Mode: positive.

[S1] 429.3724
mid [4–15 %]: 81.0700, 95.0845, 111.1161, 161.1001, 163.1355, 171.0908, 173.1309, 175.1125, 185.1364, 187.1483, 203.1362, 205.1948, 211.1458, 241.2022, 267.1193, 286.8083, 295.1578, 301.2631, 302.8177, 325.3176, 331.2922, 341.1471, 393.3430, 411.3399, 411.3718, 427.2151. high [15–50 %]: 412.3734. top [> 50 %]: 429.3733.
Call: Ion formula probably C29H49O2+. Observed at 8.7 min.

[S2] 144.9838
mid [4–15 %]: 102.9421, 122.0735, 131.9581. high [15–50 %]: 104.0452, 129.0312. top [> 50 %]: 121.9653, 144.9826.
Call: Ion formula probably C5H2N2NaS+. A better scan would help confirm this. Much of the strong signal is not assigned to this ion. Observed at 8.7 min.

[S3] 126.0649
mid [4–15 %]: 84.0443 [C4H6NO+ loss of CH2N2], 85.0758. top [> 50 %]: 126.0653 [C5H8N3O+ (precursor)].
Call: Ion formula probably C5H8N3O+. Observed at 8.7 min.
Structure candidates for C5H7N3O [M+H]+, most likely first: 2-amino-4-hydroxy-6-methylpyrimidine, Cc1cc(O)nc(N)n1 0.33; other 0.67

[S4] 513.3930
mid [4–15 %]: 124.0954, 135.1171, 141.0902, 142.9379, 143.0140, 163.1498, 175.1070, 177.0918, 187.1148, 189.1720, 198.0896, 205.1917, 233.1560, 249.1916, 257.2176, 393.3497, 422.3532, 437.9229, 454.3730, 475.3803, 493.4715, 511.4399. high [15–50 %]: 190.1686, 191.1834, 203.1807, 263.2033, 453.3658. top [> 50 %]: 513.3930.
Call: Ion formula C33H53O4+; adduct and structure open. Much of the strong signal is not assigned to this ion. Observed at 8.8 min.

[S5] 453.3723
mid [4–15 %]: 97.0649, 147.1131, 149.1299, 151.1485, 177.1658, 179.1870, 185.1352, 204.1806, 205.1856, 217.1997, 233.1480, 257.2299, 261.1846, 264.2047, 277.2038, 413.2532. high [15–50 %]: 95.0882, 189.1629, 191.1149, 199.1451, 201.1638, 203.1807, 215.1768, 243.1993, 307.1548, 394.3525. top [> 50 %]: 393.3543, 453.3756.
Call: Ion formula probably C31H49O2+. May be an in-source fragment. Much of the strong signal is not assigned to this ion. Observed at 8.8 min.

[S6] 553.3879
low [≤ 4 %]: 126.0843, 133.1069, 135.1161 [C10H15+], 142.9408 [C2NaO4S+], 168.0388, 183.0991 [C8H16NaO3+], 189.1324, 191.1032 [C10H16NaO2+], 222.0907, 253.2307, 262.2486, 263.2497, 284.2938, 295.2102 [C18H31OS+], 299.3392, 314.1747, 354.2119, 391.1627, 489.4533, 529.5848, 534.4823, 550.6290, 551.1306, 551.2182, 551.6376. mid [4–15 %]: 315.1713. high [15–50 %]: 313.1793 [C15H30NaO3S+]. top [> 50 %]: 553.3876 [C30H58NaO5S+ (precursor)].
Call: [M+Na]+ of C30H58O5S; a weak lead is CCCCCCCCCCCCOC(=O)CCSCCC(=O)OCCCCCCC(O)CCCCC or something close to it. Class: Carboxylic acids and derivatives. Another ion of the same compound would help confirm this. Observed at 8.9 min.

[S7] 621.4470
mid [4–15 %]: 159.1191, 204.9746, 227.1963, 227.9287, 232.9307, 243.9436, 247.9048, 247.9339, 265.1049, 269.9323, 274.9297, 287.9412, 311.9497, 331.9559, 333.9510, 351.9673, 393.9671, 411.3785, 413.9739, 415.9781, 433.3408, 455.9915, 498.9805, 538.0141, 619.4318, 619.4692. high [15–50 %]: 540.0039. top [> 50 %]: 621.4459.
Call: Ion formula probably C38H62NaO5+. Another ion of the same compound would help confirm this. Observed at 9.0 min.

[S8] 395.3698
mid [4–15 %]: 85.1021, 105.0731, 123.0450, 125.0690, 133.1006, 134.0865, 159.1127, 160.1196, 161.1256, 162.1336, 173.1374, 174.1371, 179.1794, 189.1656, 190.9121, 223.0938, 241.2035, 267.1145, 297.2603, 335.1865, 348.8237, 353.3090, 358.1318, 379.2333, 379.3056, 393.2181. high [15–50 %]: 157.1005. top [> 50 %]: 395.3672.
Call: Ion formula probably C29H47+. A better scan would help confirm this. Observed at 9.0 min.

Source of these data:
Source: Homo sapiens
Instrument: maXis
Preparation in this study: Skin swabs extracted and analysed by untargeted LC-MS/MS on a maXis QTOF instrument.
Clinical group: healthy
Material: skin swab
Project: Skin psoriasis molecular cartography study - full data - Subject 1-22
